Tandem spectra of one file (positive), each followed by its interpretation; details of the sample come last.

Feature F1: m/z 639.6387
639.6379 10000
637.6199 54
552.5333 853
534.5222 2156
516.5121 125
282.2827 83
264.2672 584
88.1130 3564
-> Fragments with one fitting formula: 88.1130 C5H14N+. Candidate ion formulas, none certain: C40H83N2O3+ (score 0.41, explains 64%). RT = 7.2 min

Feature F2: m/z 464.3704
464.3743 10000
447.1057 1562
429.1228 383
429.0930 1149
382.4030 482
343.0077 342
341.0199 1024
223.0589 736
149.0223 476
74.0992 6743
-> Best ion formula, uncertain: C28H50NO4+. A better scan would help confirm this. RT = 7.5 min

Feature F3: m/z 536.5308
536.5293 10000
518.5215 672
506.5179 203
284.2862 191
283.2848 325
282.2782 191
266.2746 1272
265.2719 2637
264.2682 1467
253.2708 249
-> Best ion formula, uncertain: C35H68NO2+. The selected precursor is its M+2 isotope peak. RT = 7.2 min

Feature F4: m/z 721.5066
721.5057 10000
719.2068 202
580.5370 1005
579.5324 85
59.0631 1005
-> Best ion formula, uncertain: C44H70N2O4P+. This ion alone may not settle the call. RT = 7.6 min

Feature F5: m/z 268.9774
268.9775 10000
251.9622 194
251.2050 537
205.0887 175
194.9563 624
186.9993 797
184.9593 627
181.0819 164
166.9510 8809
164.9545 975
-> Likely inorganic or metal-containing ion. RT = 6.7 min

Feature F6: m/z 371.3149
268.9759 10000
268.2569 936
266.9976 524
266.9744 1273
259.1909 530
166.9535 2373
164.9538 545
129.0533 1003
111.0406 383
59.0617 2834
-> Best ion formula, uncertain: C22H43O4+. This spectrum alone may not be enough to confirm it. Some main peaks are unassigned, so the spectrum may be mixed. RT = 6.7 min

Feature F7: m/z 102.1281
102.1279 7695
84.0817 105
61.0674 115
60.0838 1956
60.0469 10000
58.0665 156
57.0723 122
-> Best ion formula, uncertain: C6H16N+. Some main peaks are unassigned, so the spectrum may be mixed. RT = 6.6 min

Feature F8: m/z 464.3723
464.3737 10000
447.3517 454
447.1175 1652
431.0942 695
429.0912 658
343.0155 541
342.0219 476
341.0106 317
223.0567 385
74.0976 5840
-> Best ion formula, uncertain: C28H50NO4+. Class: Steroids and steroid derivatives. A better scan would help confirm this. RT = 6.7 min.
Assigned peaks: 74.0976 C4H12N+; 464.3737 precursor

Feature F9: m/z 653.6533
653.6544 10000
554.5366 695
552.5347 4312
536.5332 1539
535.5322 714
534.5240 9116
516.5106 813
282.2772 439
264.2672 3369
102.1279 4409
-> Fragments with one fitting formula: 102.1279 C6H16N+. Candidate ion formulas, none certain: C41H85N2O3+ (score 0.11, explains 58%). RT = 7.2 min

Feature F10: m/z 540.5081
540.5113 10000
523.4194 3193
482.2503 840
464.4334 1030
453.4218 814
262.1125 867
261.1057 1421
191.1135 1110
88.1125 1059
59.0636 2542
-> Fragments with one fitting formula: 88.1125 C5H14N+. RT = 5.6 min

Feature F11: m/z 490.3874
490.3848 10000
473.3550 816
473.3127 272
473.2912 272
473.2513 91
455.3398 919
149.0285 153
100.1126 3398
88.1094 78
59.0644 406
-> Likely formula C30H51NO4 ([M+H]+, ion C30H52NO4+). A better scan would help confirm this. RT = 6.6 min.
Assigned peaks: 100.1126 C6H14N+; 490.3848 precursor

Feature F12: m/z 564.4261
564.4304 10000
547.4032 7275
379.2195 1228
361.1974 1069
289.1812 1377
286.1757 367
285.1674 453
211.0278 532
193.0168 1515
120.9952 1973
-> [M+NH4]+ of C30H58O6S; a weak lead is Propanoic acid, 3,3'-sulfonylbis-, didodecyl ester, CCCCCCCCCCCCOC(=O)CCS(=O)(=O)CCC(=O)OCCCCCCCCCCCC or something close to it. RT = 5.9 min.
Assigned peaks: 120.9952 C3H5O3S+; 193.0168 C6H9O5S+; 211.0278 C6H11O6S+; 547.4032 C30H59O6S+ (loss of NH3); 564.4304 precursor
Candidates for C30H58O6S [M+NH4]+, with the chance of each: 0.61 Propanoic acid, 3,3'-sulfonylbis-, didodecyl ester, CCCCCCCCCCCCOC(=O)CCS(=O)(=O)CCC(=O)OCCCCCCCCCCCC; 0.39 not listed

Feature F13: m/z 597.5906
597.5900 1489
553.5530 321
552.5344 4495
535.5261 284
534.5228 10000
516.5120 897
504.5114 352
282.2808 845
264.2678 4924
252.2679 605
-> Probably Cer 37:1;O2, C37H73NO3, as [M+NH4]+. RT = 7.2 min.
Assigned peaks: 252.2679 C17H34N+; 264.2678 C18H34N+; 282.2808 C18H36NO+; 516.5120 C35H66NO+ (loss of C2H11NO2); 534.5228 C35H68NO2+ (loss of C2H9NO); 552.5344 C35H70NO3+ (loss of C2H7N); 597.5900 precursor

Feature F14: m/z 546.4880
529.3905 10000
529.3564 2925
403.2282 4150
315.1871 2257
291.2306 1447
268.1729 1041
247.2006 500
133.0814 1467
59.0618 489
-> Best ion formula, uncertain: C33H65NNaO3+. This ion alone may not settle the call. RT = 6.6 min

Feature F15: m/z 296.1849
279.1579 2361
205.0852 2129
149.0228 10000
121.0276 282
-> Likely Dibutyl phthalate, CCCCOC(=O)c1ccccc1C(=O)OCCCC or a close isomer (C16H22O4, [M+NH4]+). Class: Benzene and substituted derivatives. RT = 6.8 min.
Assigned peaks: 149.0228 C8H5O3+; 279.1579 C16H23O4+ (loss of NH3)
Candidates for C16H22O4 [M+NH4]+, with the chance of each: 0.45 Dibutyl phthalate, CCCCOC(=O)c1ccccc1C(=O)OCCCC; 0.03 Diisobutyl phthalate, CC(C)COC(=O)c1ccccc1C(=O)OCC(C)C; 0.52 not listed

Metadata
Run type: standard
Method: positive mode QTOF
Material: lipid standards
Project: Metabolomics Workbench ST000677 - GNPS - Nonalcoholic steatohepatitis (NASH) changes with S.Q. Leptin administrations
